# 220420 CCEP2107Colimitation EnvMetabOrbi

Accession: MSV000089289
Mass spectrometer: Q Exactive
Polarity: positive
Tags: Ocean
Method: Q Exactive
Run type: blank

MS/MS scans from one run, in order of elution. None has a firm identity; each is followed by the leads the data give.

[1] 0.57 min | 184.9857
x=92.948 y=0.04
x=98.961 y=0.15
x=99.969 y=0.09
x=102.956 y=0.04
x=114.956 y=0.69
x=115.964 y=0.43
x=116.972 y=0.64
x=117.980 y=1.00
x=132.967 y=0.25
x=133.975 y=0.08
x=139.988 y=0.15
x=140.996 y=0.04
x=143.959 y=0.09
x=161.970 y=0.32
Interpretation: Reads as inorganic or metal-containing ion. (p = 0.80)

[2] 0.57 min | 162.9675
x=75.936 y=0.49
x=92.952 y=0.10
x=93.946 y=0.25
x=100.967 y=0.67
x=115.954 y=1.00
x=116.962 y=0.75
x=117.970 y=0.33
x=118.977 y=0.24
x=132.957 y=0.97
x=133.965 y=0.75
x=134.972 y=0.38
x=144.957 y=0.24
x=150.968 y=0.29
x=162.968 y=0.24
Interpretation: Reads as inorganic or metal-containing ion. (p = 0.80)

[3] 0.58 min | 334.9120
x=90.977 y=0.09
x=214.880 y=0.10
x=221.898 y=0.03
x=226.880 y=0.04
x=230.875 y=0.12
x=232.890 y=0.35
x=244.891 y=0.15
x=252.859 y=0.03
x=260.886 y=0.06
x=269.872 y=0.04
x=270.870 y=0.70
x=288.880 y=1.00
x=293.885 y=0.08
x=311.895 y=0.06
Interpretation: Reads as inorganic or metal-containing ion. (p = 0.80)

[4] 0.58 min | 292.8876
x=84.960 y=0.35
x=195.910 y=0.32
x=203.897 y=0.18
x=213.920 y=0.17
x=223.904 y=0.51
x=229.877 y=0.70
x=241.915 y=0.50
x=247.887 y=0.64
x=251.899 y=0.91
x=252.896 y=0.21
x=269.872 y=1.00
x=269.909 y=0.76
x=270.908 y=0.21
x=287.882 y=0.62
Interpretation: Reads as inorganic or metal-containing ion. (p = 0.80)

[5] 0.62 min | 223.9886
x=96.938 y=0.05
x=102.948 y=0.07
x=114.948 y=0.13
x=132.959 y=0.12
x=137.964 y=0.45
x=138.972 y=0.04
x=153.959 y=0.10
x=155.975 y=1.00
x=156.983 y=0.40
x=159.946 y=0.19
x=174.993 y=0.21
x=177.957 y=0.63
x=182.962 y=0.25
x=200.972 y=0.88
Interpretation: Reads as inorganic or metal-containing ion. (p = 0.80)

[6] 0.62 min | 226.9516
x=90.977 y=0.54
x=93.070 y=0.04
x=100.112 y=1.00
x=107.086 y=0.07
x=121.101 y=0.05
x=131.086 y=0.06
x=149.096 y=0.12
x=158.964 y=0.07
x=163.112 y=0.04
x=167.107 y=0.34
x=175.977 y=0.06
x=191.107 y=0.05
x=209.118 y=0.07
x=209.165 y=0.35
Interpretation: Reads as inorganic or metal-containing ion. A better scan would help confirm this. (p = 0.78)

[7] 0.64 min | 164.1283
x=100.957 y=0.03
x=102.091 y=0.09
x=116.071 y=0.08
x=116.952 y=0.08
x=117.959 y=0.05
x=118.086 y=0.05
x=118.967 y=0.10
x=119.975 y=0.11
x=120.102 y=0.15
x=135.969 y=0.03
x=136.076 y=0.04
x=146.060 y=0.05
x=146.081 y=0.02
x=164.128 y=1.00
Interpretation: Ion formula C7H18NO3+; adduct and structure open.

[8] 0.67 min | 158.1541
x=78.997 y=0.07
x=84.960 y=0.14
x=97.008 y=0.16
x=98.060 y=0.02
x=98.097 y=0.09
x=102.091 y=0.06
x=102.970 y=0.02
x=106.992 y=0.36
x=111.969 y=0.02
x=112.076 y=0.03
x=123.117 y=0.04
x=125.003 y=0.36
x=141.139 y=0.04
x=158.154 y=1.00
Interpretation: Tentative composition C9H20NO+. The call may need more than this one scan.

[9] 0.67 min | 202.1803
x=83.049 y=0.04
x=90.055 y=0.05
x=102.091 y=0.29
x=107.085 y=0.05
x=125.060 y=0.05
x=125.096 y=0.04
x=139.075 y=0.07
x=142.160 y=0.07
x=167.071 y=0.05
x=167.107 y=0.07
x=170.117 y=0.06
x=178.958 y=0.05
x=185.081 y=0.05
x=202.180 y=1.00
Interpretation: Likely formula C11H23NO2 ([M+H]+, ion C11H24NO2+). (p = 0.74).
Assigned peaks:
  83.049: C5H7O+ (C6H17NO lost)
  90.055: C3H8NO2+ (C8H16 lost)
  102.091: C5H12NO+ (C6H12O lost)
  107.085: C8H11+ (C3H13NO2 lost)
  125.096: C8H13O+ (C3H11NO lost)
  142.160: C9H20N+ (C2H4O2 lost)
  202.180: C11H24NO2+ (precursor)

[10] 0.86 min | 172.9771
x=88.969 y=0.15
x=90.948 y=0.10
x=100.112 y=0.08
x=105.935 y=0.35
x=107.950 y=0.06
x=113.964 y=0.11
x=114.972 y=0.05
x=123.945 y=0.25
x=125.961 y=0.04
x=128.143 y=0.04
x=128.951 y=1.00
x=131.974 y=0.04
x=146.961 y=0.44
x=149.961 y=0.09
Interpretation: Reads as inorganic or metal-containing ion. (p = 0.80)

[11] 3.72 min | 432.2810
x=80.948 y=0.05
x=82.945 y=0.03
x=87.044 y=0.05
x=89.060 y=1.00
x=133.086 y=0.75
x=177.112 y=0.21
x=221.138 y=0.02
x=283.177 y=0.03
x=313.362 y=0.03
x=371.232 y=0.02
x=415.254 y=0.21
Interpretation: Likely Nonaethylene glycol, OCCOCCOCCOCCOCCOCCOCCOCCOCCO (C18H38O10, [M+NH4]+). Class: Organooxygen compounds. (p = 0.88).
Assigned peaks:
  87.044: C4H7O2+
  89.060: C4H9O2+ (piece *CCOCCO)
  133.086: C6H13O3+ (piece *CCOCCOCCO)
  177.112: C8H17O4+ (piece *CCOCCOCCOCCO)
  415.254: C18H39O10+ (NH3 lost)
Ranked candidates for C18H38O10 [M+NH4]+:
  0.88 Nonaethylene glycol, OCCOCCOCCOCCOCCOCCOCCOCCOCCO
  0.12 none of these

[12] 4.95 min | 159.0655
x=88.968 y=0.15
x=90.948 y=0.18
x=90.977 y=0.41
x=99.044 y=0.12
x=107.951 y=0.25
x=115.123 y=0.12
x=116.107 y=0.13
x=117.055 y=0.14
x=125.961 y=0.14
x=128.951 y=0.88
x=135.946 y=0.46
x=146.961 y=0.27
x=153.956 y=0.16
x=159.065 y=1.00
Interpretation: Tentative composition C7H11O4+. A better scan would help confirm this. Some main peaks are unassigned, so the spectrum may be mixed.

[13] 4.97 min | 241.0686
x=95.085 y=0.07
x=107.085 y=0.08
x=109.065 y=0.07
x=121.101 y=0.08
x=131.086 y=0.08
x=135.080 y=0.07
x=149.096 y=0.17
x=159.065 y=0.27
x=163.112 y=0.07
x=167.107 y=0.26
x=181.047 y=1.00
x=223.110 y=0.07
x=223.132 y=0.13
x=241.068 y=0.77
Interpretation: Likely triacetin, CC(=O)OCC(COC(C)=O)OC(C)=O (C9H14O6, [M+Na]+). Class: Glycerolipids. (p = 0.81).
Assigned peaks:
  95.085: C7H11+ (C2H3NaO6 lost)
  109.065: C7H9O+ (C2H5NaO5 lost)
  159.065: C7H11O4+ (C2H3NaO2 lost)
  181.047: C7H10NaO4+ (C2H4O2 lost)
  241.068: C9H14NaO6+ (precursor)
Ranked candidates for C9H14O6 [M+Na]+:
  0.81 triacetin, CC(=O)OCC(COC(C)=O)OC(C)=O
  0.19 none of these

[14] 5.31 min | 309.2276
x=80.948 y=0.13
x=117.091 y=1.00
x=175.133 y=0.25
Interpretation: [M+H]+ of C15H32O6; best candidate, uncertain: PPG (5), CC(O)COC(C)COC(C)COC(C)COC(C)CO. (p = 0.58).
Assigned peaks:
  117.091: C6H13O2+ (C9H20O4 lost)
  175.133: C9H19O3+ (C6H14O3 lost)
Ranked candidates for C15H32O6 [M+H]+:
  0.58 PPG (5), CC(O)COC(C)COC(C)COC(C)COC(C)CO
  0.07 CC(O)COCC(C)OC(C)COCC(C)OC(C)CO
  0.03 CC(O)COC(C)COCC(C)OCC(C)OCC(C)O
  0.32 none of these

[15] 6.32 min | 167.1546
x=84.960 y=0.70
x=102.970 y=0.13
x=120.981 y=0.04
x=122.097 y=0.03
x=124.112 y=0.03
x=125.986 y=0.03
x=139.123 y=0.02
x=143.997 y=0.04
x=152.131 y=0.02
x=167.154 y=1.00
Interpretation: Tentative composition C10H19N2+. The call may need more than this one scan.

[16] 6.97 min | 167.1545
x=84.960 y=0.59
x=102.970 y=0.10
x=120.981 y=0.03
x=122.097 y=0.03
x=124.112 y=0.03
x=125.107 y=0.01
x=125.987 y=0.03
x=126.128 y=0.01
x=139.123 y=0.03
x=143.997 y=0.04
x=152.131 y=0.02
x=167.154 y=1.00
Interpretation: Tentative composition C10H19N2+. The call may need more than this one scan.

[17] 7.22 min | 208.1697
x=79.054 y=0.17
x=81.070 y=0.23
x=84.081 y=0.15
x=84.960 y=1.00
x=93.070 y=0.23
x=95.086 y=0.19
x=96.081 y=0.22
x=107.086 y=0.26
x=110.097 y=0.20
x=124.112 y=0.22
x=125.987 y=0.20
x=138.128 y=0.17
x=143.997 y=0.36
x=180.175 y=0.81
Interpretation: Tentative composition C13H22NO+. (p = 0.58).
Assigned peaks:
  79.054: C6H7+ (C7H15NO lost)
  81.070: C6H9+ (C7H13NO lost)
  84.081: C5H10N+ (C8H12O lost)
  93.070: C7H9+ (C6H13NO lost)
  95.086: C7H11+ (C6H11NO lost)
  96.081: C6H10N+ (C7H12O lost)
  107.086: C8H11+ (C5H11NO lost)
  110.097: C7H12N+ (C6H10O lost)
  124.112: C8H14N+ (C5H8O lost)
  138.128: C9H16N+ (C4H6O lost)
  180.175: C12H22N+ (CO lost)
Ranked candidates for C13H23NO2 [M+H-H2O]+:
  0.10 12-cyanododecanoic acid, N#CCCCCCCCCCCCC(=O)O
  0.90 none of these

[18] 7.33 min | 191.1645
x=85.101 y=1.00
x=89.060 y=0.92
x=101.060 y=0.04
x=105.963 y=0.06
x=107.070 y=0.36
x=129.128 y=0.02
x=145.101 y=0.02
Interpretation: [M+H]+ of C10H22O3; best candidate, uncertain: 2-[2-(Hexyloxy)ethoxy]ethanol, CCCCCCOCCOCCO. Class: Organooxygen compounds. (p = 0.52).
Assigned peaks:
  85.101: C6H13+ (C4H10O3 lost)
  89.060: C4H9O2+ (C6H14O lost)
  107.070: C4H11O3+ (C6H12 lost)
Ranked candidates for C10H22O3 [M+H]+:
  0.52 2-[2-(Hexyloxy)ethoxy]ethanol, CCCCCCOCCOCCO
  0.03 2-[2-(4-methylpentoxy)ethoxy]ethanol, CC(C)CCCOCCOCCO
  0.45 none of these

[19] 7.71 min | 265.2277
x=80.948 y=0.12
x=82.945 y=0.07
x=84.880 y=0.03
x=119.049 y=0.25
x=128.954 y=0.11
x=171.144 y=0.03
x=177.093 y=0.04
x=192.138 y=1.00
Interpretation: Tentative formulas, best first: C16H29N2O+ 0.58. If right, neutral C16H28N2O, [M+H]+. Assuming C16H29N2O+: fragments: 192.138 C12H18NO+, 119.049 C8H7O+. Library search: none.

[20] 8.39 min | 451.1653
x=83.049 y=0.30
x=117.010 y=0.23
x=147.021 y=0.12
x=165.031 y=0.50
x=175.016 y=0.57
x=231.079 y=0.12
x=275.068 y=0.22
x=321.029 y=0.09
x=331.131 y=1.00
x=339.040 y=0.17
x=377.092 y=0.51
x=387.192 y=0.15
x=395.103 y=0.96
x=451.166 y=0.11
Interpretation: Precursor loses C4H8 to 395.103. Small ions: 83.049 C5H7O+. No confident formula. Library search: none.

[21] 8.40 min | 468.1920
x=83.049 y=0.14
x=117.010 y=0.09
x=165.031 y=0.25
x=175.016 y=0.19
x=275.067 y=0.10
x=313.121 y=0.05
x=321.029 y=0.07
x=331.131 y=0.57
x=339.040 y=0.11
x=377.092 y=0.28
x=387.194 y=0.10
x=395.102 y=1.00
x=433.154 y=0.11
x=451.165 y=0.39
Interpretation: Precursor loses NH3 to 451.165, H2O + NH3 to 433.154. Small ions: 83.049 C5H7O+. No confident formula. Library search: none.

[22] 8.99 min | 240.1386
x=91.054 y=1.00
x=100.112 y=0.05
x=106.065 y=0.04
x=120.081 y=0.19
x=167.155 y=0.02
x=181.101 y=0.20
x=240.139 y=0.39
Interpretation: [M+H]+ of C16H17NO; best candidate, uncertain: N,N-dibenzylacetamide, CC(=O)N(Cc1ccccc1)Cc1ccccc1. Class: Benzene and substituted derivatives. (p = 0.59).
Assigned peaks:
  91.054: C7H7+ (C9H11NO lost)
  120.081: C8H10N+ (C8H8O lost)
  181.101: C14H13+ (C2H5NO lost)
  240.139: C16H18NO+ (precursor)
Ranked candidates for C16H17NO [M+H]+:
  0.59 N,N-dibenzylacetamide, CC(=O)N(Cc1ccccc1)Cc1ccccc1
  0.41 none of these

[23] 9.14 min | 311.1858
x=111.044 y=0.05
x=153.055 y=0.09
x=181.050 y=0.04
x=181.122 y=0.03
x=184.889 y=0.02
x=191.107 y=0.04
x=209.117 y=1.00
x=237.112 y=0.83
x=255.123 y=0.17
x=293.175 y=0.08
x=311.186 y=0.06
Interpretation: Likely formula C17H26O5 ([M+H]+, ion C17H27O5+). (p = 0.83).
Assigned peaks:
  111.044: C6H7O2+
  153.055: C8H9O3+ (C9H18O2 lost)
  181.050: C9H9O4+ (C8H18O lost)
  209.117: C12H17O3+ (C5H10O2 lost)
  237.112: C13H17O4+ (C4H10O lost)
  255.123: C13H19O5+ (C4H8 lost)
  293.175: C17H25O4+ (H2O lost)
  311.186: C17H27O5+ (precursor)

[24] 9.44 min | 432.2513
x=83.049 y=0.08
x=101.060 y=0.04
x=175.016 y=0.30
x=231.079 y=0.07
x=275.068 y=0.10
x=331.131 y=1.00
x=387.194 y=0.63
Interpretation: Precursor loses C2H7N to 387.194. Tentative formulas, best first: C21H39NO6P+ 0.62. If right, neutral C21H38NO6P, [M+H]+. Assuming C21H39NO6P+: fragment formulas: 387.194 C19H32O6P+, 331.131 C15H24O6P+, 275.068 C11H16O6P+, 231.079 C10H16O4P+, 175.016 C6H8O4P+, 83.049 C5H7O+. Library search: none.

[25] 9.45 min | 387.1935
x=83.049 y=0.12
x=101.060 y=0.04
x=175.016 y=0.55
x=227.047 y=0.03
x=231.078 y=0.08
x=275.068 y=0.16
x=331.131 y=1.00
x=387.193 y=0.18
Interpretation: Precursor loses C4H8 to 331.131. Tentative formulas, best first: C19H32O6P+ 0.62; C24H28NaO3+ 0.11. Assuming C19H32O6P+: assigned ions: 331.131 C15H24O6P+, 275.068 C11H16O6P+, 231.078 C10H16O4P+, 175.016 C6H8O4P+, 83.049 C5H7O+. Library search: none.

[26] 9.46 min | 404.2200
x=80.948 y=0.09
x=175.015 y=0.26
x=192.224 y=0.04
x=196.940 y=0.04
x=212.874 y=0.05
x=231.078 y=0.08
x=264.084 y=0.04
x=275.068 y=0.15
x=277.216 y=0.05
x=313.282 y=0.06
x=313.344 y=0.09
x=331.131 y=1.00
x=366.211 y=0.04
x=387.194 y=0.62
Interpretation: Reads as metal adduct ion. (p = 0.57)

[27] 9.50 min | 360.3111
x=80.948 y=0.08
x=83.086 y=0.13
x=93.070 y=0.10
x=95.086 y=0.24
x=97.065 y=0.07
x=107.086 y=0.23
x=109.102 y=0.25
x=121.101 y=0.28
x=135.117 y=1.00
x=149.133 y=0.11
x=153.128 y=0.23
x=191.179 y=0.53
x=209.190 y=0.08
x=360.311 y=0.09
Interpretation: Tentative composition C20H42NO4+. (p = 0.58).
Assigned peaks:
  83.086: C6H11+
  93.070: C7H9+
  95.086: C7H11+
  97.065: C6H9O+
  107.086: C8H11+
  109.102: C8H13+
  121.101: C9H13+
  135.117: C10H15+
  149.133: C11H17+
  153.128: C10H17O+
  191.179: C14H23+ (C6H19NO4 lost)
  360.311: C20H42NO4+ (precursor)
Ranked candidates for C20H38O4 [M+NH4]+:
  0.06 3-hexanoyloxytetradecanoic acid, CCCCCCCCCCCC(CC(=O)O)OC(=O)CCCCC
  0.04 8-hexanoyloxytetradecanoic acid, CCCCCCC(CCCCCCC(=O)O)OC(=O)CCCCC
  0.90 none of these

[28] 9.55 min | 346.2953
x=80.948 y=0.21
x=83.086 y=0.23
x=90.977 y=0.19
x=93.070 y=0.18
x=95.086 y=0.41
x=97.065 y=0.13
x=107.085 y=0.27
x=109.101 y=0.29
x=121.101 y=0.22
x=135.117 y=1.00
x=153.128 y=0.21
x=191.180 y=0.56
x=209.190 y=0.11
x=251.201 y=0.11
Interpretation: Likely formula C19H36O4 ([M+NH4]+, ion C19H40NO4+). (p = 0.72).
Assigned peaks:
  83.086: C6H11+
  93.070: C7H9+
  95.086: C7H11+
  97.065: C6H9O+
  107.085: C8H11+
  109.101: C8H13+
  121.101: C9H13+
  135.117: C10H15+
  153.128: C10H17O+ (C9H23NO3 lost)
  251.201: C16H27O2+ (C3H13NO2 lost)

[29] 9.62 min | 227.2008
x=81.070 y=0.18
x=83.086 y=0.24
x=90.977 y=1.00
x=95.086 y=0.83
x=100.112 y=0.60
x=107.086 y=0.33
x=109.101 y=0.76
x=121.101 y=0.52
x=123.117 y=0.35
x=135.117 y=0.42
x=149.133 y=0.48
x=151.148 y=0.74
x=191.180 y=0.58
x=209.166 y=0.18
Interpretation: Likely formula C14H26O2 ([M+H]+, ion C14H27O2+). (p = 0.96).
Assigned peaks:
  81.070: C6H9+ (C8H18O2 lost)
  83.086: C6H11+ (C8H16O2 lost)
  95.086: C7H11+ (C7H16O2 lost)
  107.086: C8H11+ (C6H16O2 lost)
  109.101: C8H13+ (C6H14O2 lost)
  121.101: C9H13+ (C5H14O2 lost)
  123.117: C9H15+ (C5H12O2 lost)
  149.133: C11H17+ (C3H10O2 lost)
  151.148: C11H19+ (C3H8O2 lost)
  191.180: C14H23+ (2 H2O lost)
